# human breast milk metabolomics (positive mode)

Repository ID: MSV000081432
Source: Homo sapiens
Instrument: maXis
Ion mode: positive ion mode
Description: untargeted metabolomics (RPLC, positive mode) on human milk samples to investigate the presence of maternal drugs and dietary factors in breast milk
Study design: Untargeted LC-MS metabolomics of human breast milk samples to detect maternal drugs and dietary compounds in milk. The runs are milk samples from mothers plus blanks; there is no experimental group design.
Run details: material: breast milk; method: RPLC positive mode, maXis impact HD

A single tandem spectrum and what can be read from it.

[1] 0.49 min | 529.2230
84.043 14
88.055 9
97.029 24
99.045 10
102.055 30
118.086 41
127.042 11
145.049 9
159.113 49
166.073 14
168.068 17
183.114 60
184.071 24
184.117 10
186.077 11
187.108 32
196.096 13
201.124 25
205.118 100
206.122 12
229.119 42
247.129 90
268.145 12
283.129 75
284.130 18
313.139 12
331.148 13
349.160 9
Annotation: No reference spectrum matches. Formula: undetermined. Precursor loses C12H20O10 to 205.118. By mass alone: 118.086 C5H12NO2+, 102.055 C4H8NO2+.
